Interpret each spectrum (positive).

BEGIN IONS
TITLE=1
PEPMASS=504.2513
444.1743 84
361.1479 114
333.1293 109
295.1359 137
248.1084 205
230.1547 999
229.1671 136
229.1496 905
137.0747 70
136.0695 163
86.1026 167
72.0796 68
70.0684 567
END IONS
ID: The ion is C25H35N4O7+. What was isolated is the M+1 isotope of that ion. RT = 768 s

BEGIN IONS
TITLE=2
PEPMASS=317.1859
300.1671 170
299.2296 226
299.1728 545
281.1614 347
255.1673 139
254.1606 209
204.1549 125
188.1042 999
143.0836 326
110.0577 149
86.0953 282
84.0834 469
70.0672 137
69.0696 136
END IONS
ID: Small ions: 69.0696 C5H9+. RT = 757 s

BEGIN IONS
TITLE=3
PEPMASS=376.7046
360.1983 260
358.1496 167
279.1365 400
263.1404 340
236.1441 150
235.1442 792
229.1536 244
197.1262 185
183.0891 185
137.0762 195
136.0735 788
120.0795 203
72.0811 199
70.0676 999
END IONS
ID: Small ions: 72.0811 C4H10N+. RT = 760 s

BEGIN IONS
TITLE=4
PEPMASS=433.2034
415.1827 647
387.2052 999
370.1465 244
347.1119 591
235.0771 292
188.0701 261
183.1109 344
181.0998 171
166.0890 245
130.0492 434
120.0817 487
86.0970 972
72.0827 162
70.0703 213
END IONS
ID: Small ions: 120.0817 C8H10N+, 86.0970 C5H12N+. Commonly read as 120.0817 (phenylalanine immonium), 86.0970 (leucine or isoleucine immonium), though other structures fit. RT = 741 s

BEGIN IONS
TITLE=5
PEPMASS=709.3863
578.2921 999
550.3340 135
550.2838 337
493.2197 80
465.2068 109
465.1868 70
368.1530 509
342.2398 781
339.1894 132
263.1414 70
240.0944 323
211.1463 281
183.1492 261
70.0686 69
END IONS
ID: Best ion formula, uncertain: C32H53N8O10+. RT = 734 s.
Peak formulas, by exact mass: 183.1492 = C10H19N2O+; 240.0944 = C5H14N5O6+; 550.2838 = C21H40N7O10+; 578.2921 = C26H40N7O8+

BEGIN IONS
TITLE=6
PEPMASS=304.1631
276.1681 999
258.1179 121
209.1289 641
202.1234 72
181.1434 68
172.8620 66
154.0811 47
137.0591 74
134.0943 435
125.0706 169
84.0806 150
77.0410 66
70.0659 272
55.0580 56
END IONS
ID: C16H22N3O3+; most likely C16H21N3O3 as [M+H]+. No structure assigned. RT = 751 s.
Peak formulas, by exact mass: 70.0659 = C4H8N+; 84.0806 = C5H10N+; 125.0706 = C6H9N2O+; 137.0591 = C8H9O2+; 202.1234 = C13H16NO+; 209.1289 = C11H17N2O2+ (loss of C5H5NO)

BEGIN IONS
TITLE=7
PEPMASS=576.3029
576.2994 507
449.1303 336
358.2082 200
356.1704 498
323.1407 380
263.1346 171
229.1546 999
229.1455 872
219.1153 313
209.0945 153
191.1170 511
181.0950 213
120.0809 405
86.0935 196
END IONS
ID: Small ions: 120.0809 C8H10N+. Commonly read as 120.0809 (phenylalanine immonium), though other structures fit. RT = 739 s

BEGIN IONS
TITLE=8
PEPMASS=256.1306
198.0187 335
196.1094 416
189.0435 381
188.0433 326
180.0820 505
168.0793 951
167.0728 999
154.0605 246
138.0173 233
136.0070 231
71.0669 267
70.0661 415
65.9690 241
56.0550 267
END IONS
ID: Best ion formula, uncertain: C14H19NNaO2+. Some main peaks are unassigned, so the spectrum may be mixed. RT = 737 s

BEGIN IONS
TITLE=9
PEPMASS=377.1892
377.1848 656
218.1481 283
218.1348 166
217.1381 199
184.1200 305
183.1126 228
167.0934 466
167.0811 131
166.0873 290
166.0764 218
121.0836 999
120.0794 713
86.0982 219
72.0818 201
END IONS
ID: Small ions: 72.0818 C4H10N+. RT = 745 s

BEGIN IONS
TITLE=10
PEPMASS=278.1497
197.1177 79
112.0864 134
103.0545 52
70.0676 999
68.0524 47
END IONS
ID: Small ions: 112.0864 C5H10N3+, 103.0545 C8H7+. RT = 770 s

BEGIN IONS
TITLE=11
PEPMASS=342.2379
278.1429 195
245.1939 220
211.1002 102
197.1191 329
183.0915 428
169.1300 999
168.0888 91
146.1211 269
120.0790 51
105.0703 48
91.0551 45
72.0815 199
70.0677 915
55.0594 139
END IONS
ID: C17H32N3O4+; most likely C17H31N3O4 as [M+H]+. No structure assigned. Some main peaks are unassigned, so the spectrum may be mixed. RT = 763 s

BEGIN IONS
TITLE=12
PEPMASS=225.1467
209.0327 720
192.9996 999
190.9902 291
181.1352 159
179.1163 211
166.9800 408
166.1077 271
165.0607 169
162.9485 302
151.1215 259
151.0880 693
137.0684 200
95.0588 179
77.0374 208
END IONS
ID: Unassigned. RT = 764 s

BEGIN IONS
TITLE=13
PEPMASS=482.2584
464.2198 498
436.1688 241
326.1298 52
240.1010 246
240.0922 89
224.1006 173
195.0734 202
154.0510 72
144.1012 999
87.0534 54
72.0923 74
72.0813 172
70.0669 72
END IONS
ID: Small ions: 154.0510 C7H8NO3+, 72.0813 C4H10N+. RT = 765 s

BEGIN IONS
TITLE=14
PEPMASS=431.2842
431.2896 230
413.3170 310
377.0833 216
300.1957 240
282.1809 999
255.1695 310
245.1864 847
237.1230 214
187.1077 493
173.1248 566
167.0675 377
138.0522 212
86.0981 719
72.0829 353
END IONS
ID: C20H39N4O6+; most likely C20H38N4O6 as [M+H]+. No structure assigned. This scan alone may not settle the call. RT = 753 s.
Peak formulas, by exact mass: 167.0675 = C4H11N2O5+; 187.1077 = C8H15N2O3+; 237.1230 = C12H17N2O3+; 245.1864 = C12H25N2O3+; 255.1695 = C13H23N2O3+; 282.1809 = C14H24N3O3+; 300.1957 = C19H26NO2+; 431.2896 = precursor
Structure candidates for C20H38N4O6 [M+H]+, most likely first: CC(C)CC(NC(=O)C(NC(=O)C(NC(=O)C(N)C(C)O)C(C)C)C(C)C)C(=O)O (in silico): 0.06; CCC(C)C(NC(=O)C(NC(=O)C(NC(=O)C(N)C(C)O)C(C)C)C(C)C)C(=O)O (in silico): 0.04; not listed: 0.90

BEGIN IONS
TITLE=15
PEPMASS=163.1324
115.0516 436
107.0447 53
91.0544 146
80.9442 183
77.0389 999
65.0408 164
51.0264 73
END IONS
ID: Best ion formula, uncertain: C8H19O3+. RT = 762 s

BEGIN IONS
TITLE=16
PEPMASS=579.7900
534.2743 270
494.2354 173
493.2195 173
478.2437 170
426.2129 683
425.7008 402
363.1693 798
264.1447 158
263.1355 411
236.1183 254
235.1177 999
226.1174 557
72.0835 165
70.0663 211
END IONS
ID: Small ions: 70.0663 C4H8N+. Commonly read as 70.0663 (proline immonium), though other structures fit. RT = 745 s

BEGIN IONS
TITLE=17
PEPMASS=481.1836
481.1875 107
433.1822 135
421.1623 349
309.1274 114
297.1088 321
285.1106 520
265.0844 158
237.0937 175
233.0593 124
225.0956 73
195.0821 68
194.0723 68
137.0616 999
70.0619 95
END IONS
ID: Precursor loses CH4S to 433.1822, C2H4O2 to 421.1623. RT = 754 s

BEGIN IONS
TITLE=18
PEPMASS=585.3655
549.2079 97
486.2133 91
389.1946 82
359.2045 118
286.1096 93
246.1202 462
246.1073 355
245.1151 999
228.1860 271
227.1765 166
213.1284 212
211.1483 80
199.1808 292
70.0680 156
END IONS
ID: C28H50N5O8+; most likely C28H49N5O8 as [M+H]+. No structure assigned. What was isolated is the M+1 isotope of that ion. RT = 772 s

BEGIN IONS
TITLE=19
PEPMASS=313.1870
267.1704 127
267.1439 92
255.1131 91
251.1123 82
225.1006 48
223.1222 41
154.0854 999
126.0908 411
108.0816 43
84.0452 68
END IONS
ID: Small ions: 84.0452 C4H6NO+. Formula candidates: C14H25N4O4+ (score 0.13, explains 76%). RT = 749 s

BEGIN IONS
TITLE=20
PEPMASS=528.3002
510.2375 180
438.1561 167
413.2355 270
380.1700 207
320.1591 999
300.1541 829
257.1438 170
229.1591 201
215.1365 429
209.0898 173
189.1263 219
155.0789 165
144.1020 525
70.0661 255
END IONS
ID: Small ions: 70.0661 C4H8N+. Commonly read as 70.0661 (proline immonium), though other structures fit. RT = 752 s

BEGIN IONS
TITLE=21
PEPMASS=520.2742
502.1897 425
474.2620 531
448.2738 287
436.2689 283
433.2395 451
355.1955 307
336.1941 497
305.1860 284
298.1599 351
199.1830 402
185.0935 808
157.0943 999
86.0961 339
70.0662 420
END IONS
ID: Best ion formula, uncertain: C25H38N5O7+. RT = 735 s.
Peak formulas, by exact mass: 70.0662 = C4H8N+; 86.0961 = C5H12N+; 185.0935 = C8H13N2O3+; 305.1860 = C17H25N2O3+

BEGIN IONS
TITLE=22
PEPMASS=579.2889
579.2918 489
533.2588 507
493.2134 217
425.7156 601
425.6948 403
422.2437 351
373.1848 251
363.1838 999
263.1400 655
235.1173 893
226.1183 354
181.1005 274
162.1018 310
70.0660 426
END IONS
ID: Small ions: 70.0660 C4H8N+. Commonly read as 70.0660 (proline immonium), though other structures fit. RT = 747 s

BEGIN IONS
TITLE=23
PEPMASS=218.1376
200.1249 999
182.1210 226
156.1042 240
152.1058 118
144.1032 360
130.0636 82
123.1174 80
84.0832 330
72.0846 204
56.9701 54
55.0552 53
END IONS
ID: Best ion formula, uncertain: C10H20NO4+. This scan alone may not settle the call. RT = 762 s

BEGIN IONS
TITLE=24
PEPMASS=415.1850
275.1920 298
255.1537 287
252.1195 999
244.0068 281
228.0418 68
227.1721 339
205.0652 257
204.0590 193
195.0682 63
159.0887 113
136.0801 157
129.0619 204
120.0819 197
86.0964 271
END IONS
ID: Small ions: 120.0819 C8H10N+, 86.0964 C5H12N+. Commonly read as 120.0819 (phenylalanine immonium), 86.0964 (leucine or isoleucine immonium), though other structures fit. RT = 735 s

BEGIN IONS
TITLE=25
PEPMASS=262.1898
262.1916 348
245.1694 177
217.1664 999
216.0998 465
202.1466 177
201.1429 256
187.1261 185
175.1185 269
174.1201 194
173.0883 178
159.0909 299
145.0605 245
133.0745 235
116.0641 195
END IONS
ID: Unassigned. RT = 750 s

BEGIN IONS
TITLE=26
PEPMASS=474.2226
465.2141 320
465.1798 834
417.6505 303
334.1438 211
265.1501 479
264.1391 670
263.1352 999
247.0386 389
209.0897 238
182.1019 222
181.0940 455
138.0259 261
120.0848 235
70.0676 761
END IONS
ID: Unknown. RT = 737 s

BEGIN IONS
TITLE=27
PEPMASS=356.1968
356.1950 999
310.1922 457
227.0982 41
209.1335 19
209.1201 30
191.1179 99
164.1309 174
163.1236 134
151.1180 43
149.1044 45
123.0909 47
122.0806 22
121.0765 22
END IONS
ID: Best ion formula, uncertain: C20H26N3O3+. RT = 768 s.
Peak formulas, by exact mass: 121.0765 = C7H9N2+; 122.0806 = C4H12NO3+; 123.0909 = C7H11N2+; 163.1236 = C10H15N2+; 164.1309 = C10H16N2+•; 191.1179 = C11H15N2O+; 209.1335 = C16H17+; 310.1922 = C19H24N3O+ (loss of CH2O2); 356.1950 = precursor

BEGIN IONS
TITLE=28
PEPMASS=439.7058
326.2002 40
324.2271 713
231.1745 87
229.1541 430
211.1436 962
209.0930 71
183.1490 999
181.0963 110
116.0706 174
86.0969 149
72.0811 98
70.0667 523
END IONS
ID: Small ions: 116.0706 C5H10NO2+, 86.0969 C5H12N+, 72.0811 C4H10N+. RT = 741 s

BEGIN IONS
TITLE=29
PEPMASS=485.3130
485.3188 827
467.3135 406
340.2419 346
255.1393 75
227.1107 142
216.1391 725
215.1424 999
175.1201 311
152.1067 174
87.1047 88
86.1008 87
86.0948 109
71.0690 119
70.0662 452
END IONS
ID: Best ion formula, uncertain: C23H42N5O6+. What was isolated is the M+1 isotope of that ion. RT = 760 s

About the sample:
Source given for the study: vinegar
Acquired on: Agilent 5977B,  TripleTOF5600
Sample: material: commercial vinegar
Project: Comprehensive Metabolomic Comparison of Five Cereal Vinegars Using Non-Targeted and Chemical Isotope Labeling LC-MS Analysis
Keywords: GC-MS, LC-MS
MassIVE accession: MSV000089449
